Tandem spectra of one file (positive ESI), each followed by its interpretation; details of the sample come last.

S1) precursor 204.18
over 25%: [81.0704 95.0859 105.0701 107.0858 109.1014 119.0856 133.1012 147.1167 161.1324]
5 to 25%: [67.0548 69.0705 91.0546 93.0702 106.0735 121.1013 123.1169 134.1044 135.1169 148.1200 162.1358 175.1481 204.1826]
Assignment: Unknown. It comes off at 5.8 min.

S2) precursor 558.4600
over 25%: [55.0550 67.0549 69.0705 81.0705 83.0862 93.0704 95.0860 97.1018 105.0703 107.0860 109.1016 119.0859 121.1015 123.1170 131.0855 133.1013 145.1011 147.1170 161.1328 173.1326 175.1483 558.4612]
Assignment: The ion is C36H61O4+. What was isolated is the M+1 isotope of that ion. It comes off at 5.8 min.

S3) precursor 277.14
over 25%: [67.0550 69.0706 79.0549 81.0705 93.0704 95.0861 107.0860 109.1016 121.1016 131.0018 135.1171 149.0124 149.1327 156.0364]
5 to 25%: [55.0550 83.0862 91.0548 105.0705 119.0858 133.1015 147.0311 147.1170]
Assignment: Low-mass fragments fit 149.1327 C11H17+, 119.0858 C9H11+, 109.1016 C8H13+, 107.0860 C8H11+, 105.0705 C8H9+, 95.0861 C7H11+, 93.0704 C7H9+, 91.0548 C7H7+, 83.0862 C6H11+, 81.0705 C6H9+, 79.0549 C6H7+. It comes off at 5.8 min.

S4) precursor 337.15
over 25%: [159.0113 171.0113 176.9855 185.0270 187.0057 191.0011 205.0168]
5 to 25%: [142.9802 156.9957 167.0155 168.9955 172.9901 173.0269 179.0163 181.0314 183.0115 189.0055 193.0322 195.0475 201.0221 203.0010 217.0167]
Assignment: Unassigned. It comes off at 5.7 min.

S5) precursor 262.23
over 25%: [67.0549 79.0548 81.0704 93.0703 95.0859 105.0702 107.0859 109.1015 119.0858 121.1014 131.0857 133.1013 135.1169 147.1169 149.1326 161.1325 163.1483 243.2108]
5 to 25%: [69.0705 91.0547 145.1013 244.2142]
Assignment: Low-mass fragments fit 119.0858 C9H11+, 109.1015 C8H13+, 107.0859 C8H11+, 105.0702 C8H9+, 95.0859 C7H11+, 93.0703 C7H9+, 91.0547 C7H7+, 81.0704 C6H9+, 79.0548 C6H7+, 69.0705 C5H9+, 67.0549 C5H7+. It comes off at 5.8 min.

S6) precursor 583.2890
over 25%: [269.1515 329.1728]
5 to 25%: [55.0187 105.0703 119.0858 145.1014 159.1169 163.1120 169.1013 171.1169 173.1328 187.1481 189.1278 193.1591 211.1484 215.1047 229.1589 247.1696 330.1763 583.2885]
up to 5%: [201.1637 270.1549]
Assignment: Low-mass fragments fit 173.1328 C13H17+, 171.1169 C13H15+, 169.1013 C13H13+, 163.1120 C11H15O+, 159.1169 C12H15+, 119.0858 C9H11+, 105.0703 C8H9+. It comes off at 5.7 min.

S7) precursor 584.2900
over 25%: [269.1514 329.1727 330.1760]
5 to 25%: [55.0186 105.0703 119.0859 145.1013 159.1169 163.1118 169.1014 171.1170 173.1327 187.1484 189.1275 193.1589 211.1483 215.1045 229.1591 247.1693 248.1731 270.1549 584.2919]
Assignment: Low-mass fragments fit 173.1327 C13H17+, 171.1170 C13H15+, 169.1014 C13H13+, 163.1118 C11H15O+, 159.1169 C12H15+, 119.0859 C9H11+, 105.0703 C8H9+. It comes off at 5.7 min.

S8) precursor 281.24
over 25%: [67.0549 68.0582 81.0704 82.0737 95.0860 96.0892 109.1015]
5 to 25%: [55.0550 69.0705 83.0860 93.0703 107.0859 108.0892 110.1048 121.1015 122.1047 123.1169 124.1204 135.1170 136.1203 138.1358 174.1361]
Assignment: Low-mass fragments fit 81.0704 C6H9+, 69.0705 C5H9+, 67.0549 C5H7+. It comes off at 5.8 min.

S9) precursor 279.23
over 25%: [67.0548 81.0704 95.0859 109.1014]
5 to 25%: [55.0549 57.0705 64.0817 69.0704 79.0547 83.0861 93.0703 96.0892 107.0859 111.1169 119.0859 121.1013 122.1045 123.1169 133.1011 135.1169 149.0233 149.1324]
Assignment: Low-mass fragments fit 149.1324 C11H17+, 111.1169 C8H15+, 83.0861 C6H11+, 79.0547 C6H7+, 69.0704 C5H9+, 67.0548 C5H7+, 57.0705 C4H9+. It comes off at 5.6 min.

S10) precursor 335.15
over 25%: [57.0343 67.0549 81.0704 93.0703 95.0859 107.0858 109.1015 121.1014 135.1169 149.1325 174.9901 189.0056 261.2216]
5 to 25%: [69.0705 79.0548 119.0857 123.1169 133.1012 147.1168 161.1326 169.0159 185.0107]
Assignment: Low-mass fragments fit 161.1326 C12H17+, 149.1325 C11H17+, 119.0857 C9H11+, 109.1015 C8H13+, 107.0858 C8H11+, 95.0859 C7H11+, 93.0703 C7H9+, 81.0704 C6H9+, 79.0548 C6H7+, 69.0705 C5H9+, 67.0549 C5H7+. It comes off at 5.7 min.

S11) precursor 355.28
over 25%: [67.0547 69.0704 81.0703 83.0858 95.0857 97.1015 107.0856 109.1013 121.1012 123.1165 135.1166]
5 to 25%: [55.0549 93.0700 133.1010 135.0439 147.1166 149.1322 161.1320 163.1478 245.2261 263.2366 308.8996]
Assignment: Low-mass fragments fit 149.1322 C11H17+, 109.1013 C8H13+, 107.0856 C8H11+, 97.1015 C7H13+, 95.0857 C7H11+, 93.0700 C7H9+, 83.0858 C6H11+, 81.0703 C6H9+, 69.0704 C5H9+, 67.0547 C5H7+, 55.0549 C4H7+. It comes off at 5.7 min.

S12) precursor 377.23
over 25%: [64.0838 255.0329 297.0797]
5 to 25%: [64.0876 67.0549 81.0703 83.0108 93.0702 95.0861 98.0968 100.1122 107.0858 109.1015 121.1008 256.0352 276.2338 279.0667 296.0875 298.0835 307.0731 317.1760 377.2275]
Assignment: Low-mass fragments fit 109.1015 C8H13+, 107.0858 C8H11+, 100.1122 C6H14N+, 98.0968 C6H12N+, 95.0861 C7H11+, 93.0702 C7H9+, 81.0703 C6H9+, 67.0549 C5H7+. It comes off at 5.8 min.

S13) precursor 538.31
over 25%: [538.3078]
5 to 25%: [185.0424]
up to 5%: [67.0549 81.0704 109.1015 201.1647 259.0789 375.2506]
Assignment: Low-mass fragments fit 109.1015 C8H13+, 81.0704 C6H9+, 67.0549 C5H7+. It comes off at 5.7 min.

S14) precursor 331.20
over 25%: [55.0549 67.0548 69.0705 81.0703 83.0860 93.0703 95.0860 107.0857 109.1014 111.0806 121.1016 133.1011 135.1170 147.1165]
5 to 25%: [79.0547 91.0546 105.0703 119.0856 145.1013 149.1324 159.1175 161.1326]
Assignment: Low-mass fragments fit 161.1326 C12H17+, 159.1175 C12H15+, 149.1324 C11H17+, 119.0856 C9H11+, 111.0806 C7H11O+, 109.1014 C8H13+, 107.0857 C8H11+, 105.0703 C8H9+, 95.0860 C7H11+, 93.0703 C7H9+, 91.0546 C7H7+, 83.0860 C6H11+, 81.0703 C6H9+, 79.0547 C6H7+, 69.0705 C5H9+, 67.0548 C5H7+. It comes off at 5.7 min.

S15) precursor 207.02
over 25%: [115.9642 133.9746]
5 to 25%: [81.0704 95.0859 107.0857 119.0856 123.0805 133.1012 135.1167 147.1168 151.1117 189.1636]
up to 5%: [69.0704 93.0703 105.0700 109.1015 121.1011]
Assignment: Likely inorganic or metal-containing ion. A better scan would help confirm this. It comes off at 5.8 min.

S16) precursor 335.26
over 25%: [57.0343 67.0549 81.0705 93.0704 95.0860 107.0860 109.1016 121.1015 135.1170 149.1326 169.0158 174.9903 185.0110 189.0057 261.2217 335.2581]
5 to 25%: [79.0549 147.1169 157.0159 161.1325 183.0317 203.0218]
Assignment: Low-mass fragments fit 161.1325 C12H17+, 149.1326 C11H17+, 109.1016 C8H13+, 107.0860 C8H11+, 95.0860 C7H11+, 93.0704 C7H9+, 81.0705 C6H9+, 79.0549 C6H7+. It comes off at 5.7 min.

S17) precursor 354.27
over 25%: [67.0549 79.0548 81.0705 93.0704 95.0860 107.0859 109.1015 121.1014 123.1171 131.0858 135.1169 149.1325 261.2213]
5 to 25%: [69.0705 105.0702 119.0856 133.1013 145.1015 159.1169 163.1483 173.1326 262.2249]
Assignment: Low-mass fragments fit 149.1325 C11H17+, 131.0858 C10H11+, 119.0856 C9H11+, 109.1015 C8H13+, 107.0859 C8H11+, 105.0702 C8H9+, 95.0860 C7H11+, 93.0704 C7H9+, 81.0705 C6H9+, 79.0548 C6H7+, 69.0705 C5H9+. It comes off at 5.7 min.

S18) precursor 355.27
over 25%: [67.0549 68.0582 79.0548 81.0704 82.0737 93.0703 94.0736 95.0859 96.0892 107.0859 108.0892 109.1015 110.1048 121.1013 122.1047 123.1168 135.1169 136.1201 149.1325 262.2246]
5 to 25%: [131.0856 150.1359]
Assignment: Low-mass fragments fit 149.1325 C11H17+, 131.0856 C10H11+, 109.1015 C8H13+, 107.0859 C8H11+, 95.0859 C7H11+, 93.0703 C7H9+, 81.0704 C6H9+, 79.0548 C6H7+, 67.0549 C5H7+. It comes off at 5.8 min.

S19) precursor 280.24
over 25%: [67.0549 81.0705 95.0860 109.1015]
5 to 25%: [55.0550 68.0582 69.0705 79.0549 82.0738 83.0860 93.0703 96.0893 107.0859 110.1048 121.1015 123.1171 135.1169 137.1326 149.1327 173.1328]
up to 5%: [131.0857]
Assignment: Low-mass fragments fit 149.1327 C11H17+, 137.1326 C10H17+, 109.1015 C8H13+, 107.0859 C8H11+, 95.0860 C7H11+, 93.0703 C7H9+, 83.0860 C6H11+, 81.0705 C6H9+, 79.0549 C6H7+, 69.0705 C5H9+. It comes off at 5.7 min.

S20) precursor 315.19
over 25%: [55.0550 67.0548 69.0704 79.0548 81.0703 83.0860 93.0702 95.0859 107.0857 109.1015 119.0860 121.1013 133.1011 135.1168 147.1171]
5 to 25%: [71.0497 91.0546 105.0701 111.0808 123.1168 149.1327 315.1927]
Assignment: Low-mass fragments fit 149.1327 C11H17+, 119.0860 C9H11+, 111.0808 C7H11O+, 109.1015 C8H13+, 107.0857 C8H11+, 105.0701 C8H9+, 95.0859 C7H11+, 93.0702 C7H9+, 91.0546 C7H7+, 83.0860 C6H11+, 81.0703 C6H9+, 79.0548 C6H7+, 71.0497 C4H7O+, 69.0704 C5H9+, 67.0548 C5H7+. It comes off at 5.7 min.

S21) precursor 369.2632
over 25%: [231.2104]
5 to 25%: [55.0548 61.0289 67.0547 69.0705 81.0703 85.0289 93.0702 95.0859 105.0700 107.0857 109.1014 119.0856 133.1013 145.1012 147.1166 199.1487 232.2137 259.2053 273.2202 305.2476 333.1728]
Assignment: Low-mass fragments fit 119.0856 C9H11+, 109.1014 C8H13+, 107.0857 C8H11+, 105.0700 C8H9+, 95.0859 C7H11+, 93.0702 C7H9+, 85.0289 C4H5O2+, 81.0703 C6H9+, 69.0705 C5H9+, 67.0547 C5H7+, 61.0289 C2H5O2+, 55.0548 C4H7+. It comes off at 5.6 min.

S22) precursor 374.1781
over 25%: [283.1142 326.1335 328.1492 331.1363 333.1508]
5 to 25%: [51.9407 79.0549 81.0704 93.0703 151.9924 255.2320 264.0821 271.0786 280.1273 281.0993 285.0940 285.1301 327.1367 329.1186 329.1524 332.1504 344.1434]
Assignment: Low-mass fragments fit 93.0703 C7H9+, 81.0704 C6H9+, 79.0549 C6H7+. It comes off at 5.7 min.

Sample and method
Source: Euphorbiaceae
Instrument: Q-Exactive Plus
Preparation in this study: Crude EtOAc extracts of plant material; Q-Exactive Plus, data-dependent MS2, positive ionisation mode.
This injection: setting: New Caledonia; material: plant crude extract; extract: ethyl acetate; method: Q-Exactive Plus, ddMS2, positive mode
Data set: New Caledonian Euphorbiaceae part1
